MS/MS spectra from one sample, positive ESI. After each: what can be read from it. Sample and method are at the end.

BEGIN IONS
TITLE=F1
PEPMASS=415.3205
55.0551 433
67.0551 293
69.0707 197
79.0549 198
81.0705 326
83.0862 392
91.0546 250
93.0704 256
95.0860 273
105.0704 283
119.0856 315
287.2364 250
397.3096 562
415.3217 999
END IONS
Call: Composition C27H43O3+; not identified further. Collision energy 27.5.
Fragment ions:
- 415.3217 precursor
- 119.0856 C9H11+
- 105.0704 C8H9+
- 95.0860 C7H11+
- 93.0704 C7H9+
- 91.0546 C7H7+
- 83.0862 C6H11+
- 81.0705 C6H9+
- 79.0549 C6H7+
- 69.0707 C5H9+
- 67.0551 C5H7+
- 55.0551 C4H7+

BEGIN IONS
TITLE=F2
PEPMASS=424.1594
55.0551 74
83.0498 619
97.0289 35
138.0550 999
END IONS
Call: Fragments with one fitting formula: 138.0550 C7H8NO2+, 83.0498 C5H7O+. Ranked ion formulas (unconfirmed): C20H26NO9+, score 0.46. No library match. Collision energy 27.5.

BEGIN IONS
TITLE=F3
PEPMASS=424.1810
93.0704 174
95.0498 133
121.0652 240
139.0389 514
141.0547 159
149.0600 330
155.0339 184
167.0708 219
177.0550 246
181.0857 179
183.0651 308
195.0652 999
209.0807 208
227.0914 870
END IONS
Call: [M+NH4]+ of C17H26O11; a weak lead is Morroniside, COC(=O)C1=COC(OC2OC(CO)C(O)C(O)C2O)C2C(C)OC(O)CC12 or something close to it. Class: Organooxygen compounds. Collision energy 27.5.
Fragment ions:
- 227.0914 C11H15O5+
- 209.0807 C11H13O4+
- 195.0652 C10H11O4+
- 183.0651 C9H11O4+
- 181.0857 C10H13O3+
- 177.0550 C10H9O3+
- 167.0708 C9H11O3+
- 155.0339 C7H7O4+
- 149.0600 C9H9O2+
- 141.0547 C7H9O3+
- 139.0389 C7H7O3+
- 121.0652 C8H9O+
- 95.0498 C6H7O+
- 93.0704 C7H9+
Chance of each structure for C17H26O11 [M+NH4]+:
- Morroniside, COC(=O)C1=COC(OC2OC(CO)C(O)C(O)C2O)C2C(C)OC(O)CC12: 0.35
- not listed: 0.65

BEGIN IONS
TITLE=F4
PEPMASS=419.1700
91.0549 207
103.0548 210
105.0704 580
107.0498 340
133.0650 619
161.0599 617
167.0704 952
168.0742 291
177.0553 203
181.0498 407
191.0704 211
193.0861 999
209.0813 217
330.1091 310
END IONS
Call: Ion C22H27O8+, likely [M+H]+ of C22H26O8; structure open. Collision energy 27.5.
Fragment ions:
- 209.0813 C11H13O4+
- 193.0861 C11H13O3+
- 191.0704 C11H11O3+
- 181.0498 C9H9O4+
- 177.0553 C10H9O3+
- 167.0704 C9H11O3+
- 161.0599 C10H9O2+
- 133.0650 C9H9O+
- 107.0498 C7H7O+
- 105.0704 C8H9+
- 103.0548 C8H7+
- 91.0549 C7H7+
Chance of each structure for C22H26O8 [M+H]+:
- syringaresinol, COc1cc(C2OCC3C(c4cc(OC)c(O)c(OC)c4)OCC23)cc(OC)c1O: 0.30
- not listed: 0.70

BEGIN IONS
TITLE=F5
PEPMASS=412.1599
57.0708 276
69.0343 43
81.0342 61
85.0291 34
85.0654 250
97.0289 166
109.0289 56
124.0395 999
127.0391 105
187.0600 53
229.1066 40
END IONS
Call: Tentative composition C19H26NO9+. Collision energy 27.5.
Fragment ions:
- 229.1066 C11H17O5+
- 187.0600 C8H11O5+
- 127.0391 C6H7O3+
- 124.0395 C6H6NO2+
- 109.0289 C6H5O2+
- 97.0289 C5H5O2+
- 85.0654 C5H9O+
- 81.0342 C5H5O+
- 69.0343 C4H5O+
- 57.0708 C4H9+

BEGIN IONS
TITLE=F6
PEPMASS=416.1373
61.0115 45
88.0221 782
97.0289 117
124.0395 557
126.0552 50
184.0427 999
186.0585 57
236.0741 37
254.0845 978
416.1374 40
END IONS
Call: [M+H]+ of C18H25NO8S; a weak lead is Xylostosidine, C=CC1C(OC2OC(CO)C(O)C(O)C2O)OC=C2C(=O)N3CCSC3CC21 or something close to it. Class: Organooxygen compounds. Collision energy 27.5.
Fragment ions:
- 416.1374 precursor
- 254.0845 C12H16NO3S+
- 186.0585 C8H12NO2S+
- 184.0427 C8H10NO2S+
- 126.0552 C6H8NO2+
- 124.0395 C6H6NO2+
- 97.0289 C5H5O2+
- 88.0221 C3H6NS+
- 61.0115 C2H5S+
Chance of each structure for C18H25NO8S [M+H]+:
- Xylostosidine, C=CC1C(OC2OC(CO)C(O)C(O)C2O)OC=C2C(=O)N3CCSC3CC21: 0.60
- not listed: 0.40

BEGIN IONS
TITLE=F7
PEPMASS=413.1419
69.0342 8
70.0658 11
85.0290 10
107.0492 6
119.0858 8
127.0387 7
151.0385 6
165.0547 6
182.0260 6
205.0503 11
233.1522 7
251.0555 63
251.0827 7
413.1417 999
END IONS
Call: Fragments with one fitting formula: 119.0858 C9H11+, 107.0492 C7H7O+, 85.0290 C4H5O2+. Formula: undetermined. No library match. Collision energy 27.5.

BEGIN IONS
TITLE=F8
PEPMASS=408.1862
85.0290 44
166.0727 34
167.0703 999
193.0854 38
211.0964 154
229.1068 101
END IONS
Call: [M+NH4]+ of C17H26O10; a weak lead is COc1cc(CC(O)CO)cc(OC)c1OC1OC(CO)C(O)C(O)C1O or something close to it. Collision energy 27.5.
Fragment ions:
- 229.1068 C11H17O5+
- 211.0964 C11H15O4+
- 167.0703 C9H11O3+
- 85.0290 C4H5O2+
Chance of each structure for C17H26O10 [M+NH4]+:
- COc1cc(CC(O)CO)cc(OC)c1OC1OC(CO)C(O)C(O)C1O: 0.52
- Todatriol glucoside, COc1cc(CC(O)COC2OC(CO)C(O)C(O)C2O)cc(O)c1OC: 0.10
- COc1cc(CC(O)COC2OC(CO)C(O)C(O)C2O)cc(OC)c1O: 0.06
- not listed: 0.32

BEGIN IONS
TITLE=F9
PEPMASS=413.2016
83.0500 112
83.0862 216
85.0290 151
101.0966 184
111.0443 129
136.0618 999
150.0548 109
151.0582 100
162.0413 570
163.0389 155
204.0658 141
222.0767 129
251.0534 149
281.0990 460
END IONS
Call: Fragments with one fitting formula: 162.0413 C6H4N5O+, 150.0548 C8H8NO2+, 136.0618 C5H6N5+, 111.0443 C6H7O2+, 101.0966 C6H13O+, 85.0290 C4H5O2+, 83.0862 C6H11+. Often a marker: 136.0618 (protonated adenine); isomers are possible. Formula: undetermined. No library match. Collision energy 27.5.

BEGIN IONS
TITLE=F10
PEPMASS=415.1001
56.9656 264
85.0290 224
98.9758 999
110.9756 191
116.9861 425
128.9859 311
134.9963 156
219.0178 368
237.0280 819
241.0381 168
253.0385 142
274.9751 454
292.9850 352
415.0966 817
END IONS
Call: Likely calcium adduct ion: CaC12H25NO12+. Collision energy 27.5.

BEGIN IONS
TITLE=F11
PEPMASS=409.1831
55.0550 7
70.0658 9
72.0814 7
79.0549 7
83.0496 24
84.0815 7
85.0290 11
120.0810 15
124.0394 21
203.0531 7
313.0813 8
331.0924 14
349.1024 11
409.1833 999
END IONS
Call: Fragments with one fitting formula: 124.0394 C6H6NO2+, 120.0810 C8H10N+, 85.0290 C4H5O2+, 83.0496 C5H7O+, 79.0549 C6H7+, 72.0814 C4H10N+. Often a marker: 120.0810 (phenylalanine immonium); isomers are possible. Formula: undetermined. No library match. Collision energy 27.5.

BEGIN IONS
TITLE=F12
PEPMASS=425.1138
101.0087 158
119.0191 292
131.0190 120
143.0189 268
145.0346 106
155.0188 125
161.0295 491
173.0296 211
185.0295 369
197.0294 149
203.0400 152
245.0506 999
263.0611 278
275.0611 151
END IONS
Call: Neutral losses: C6H10O5 to 263.0611, C6H12O6 to 245.0506, C12H20O10 to 101.0087. Formula: undetermined. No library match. Collision energy 27.5.

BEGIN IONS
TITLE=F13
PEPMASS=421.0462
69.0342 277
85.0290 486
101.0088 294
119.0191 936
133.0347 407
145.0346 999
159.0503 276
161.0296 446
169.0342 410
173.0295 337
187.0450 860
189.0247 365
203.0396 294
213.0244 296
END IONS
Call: Fragments with one fitting formula: 85.0290 C4H5O2+. Formula: undetermined. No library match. Collision energy 27.5.

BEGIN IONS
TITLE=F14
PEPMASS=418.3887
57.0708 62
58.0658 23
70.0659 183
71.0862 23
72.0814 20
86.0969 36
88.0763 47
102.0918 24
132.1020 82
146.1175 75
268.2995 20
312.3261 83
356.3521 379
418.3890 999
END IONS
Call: Likely CCCCCCCCCCCCCCCCN(CCOCCO)CCOCCO or a close isomer (C24H51NO4, [M+H]+). Class: Organonitrogen compounds. Collision energy 27.5.
Fragment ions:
- 418.3890 precursor
- 356.3521 C22H46NO2+ (loss of C2H6O2)
- 312.3261 C20H42NO+
- 268.2995 C18H38N+
- 146.1175 C7H16NO2+
- 132.1020 C6H14NO2+
- 102.0918 C5H12NO+
- 88.0763 C4H10NO+
- 86.0969 C5H12N+
- 72.0814 C4H10N+
- 71.0862 C5H11+
- 70.0659 C4H8N+
- 58.0658 C3H8N+
- 57.0708 C4H9+
Chance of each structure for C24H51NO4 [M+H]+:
- CCCCCCCCCCCCCCCCN(CCOCCO)CCOCCO: 0.74
- not listed: 0.26

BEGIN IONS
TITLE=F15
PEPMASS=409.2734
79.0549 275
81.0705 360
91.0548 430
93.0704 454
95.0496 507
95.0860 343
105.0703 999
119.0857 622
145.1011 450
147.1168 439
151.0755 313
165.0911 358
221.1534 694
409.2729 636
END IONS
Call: Ion C27H37O3+, likely [M+H]+ of C27H36O3; structure open. Class: Prenol lipids. Collision energy 27.5.
Fragment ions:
- 409.2729 precursor
- 221.1534 C14H21O2+
- 165.0911 C10H13O2+
- 151.0755 C9H11O2+
- 147.1168 C11H15+
- 145.1011 C11H13+
- 119.0857 C9H11+
- 105.0703 C8H9+
- 95.0860 C7H11+
- 95.0496 C6H7O+
- 93.0704 C7H9+
- 91.0548 C7H7+
- 81.0705 C6H9+
- 79.0549 C6H7+
Chance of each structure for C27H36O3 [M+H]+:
- Apo-10'-violaxanthal, CC(C=CC=O)=CC=CC=C(C)C=CC=C(C)C=CC12OC1(C)CC(O)CC2(C)C: 0.23
- CC(C=CC=O)=CC=CC=C(C)C=CC=C(C)C1C=C2C(C)(C)CC(O)CC2(C)O1 (in silico): 0.05
- CC(=O)CCCC(C)(C)C(=O)C=CC(C)=CC=CC(C)=CC=CC=C(C)C=CC=O: 0.03
- not listed: 0.69

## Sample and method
Source given for the study: Lonicera japonica
MS platform: Q Exactive
Project: Reference metabolome of Lonicera japonica, several tissues, redundant spectra removed
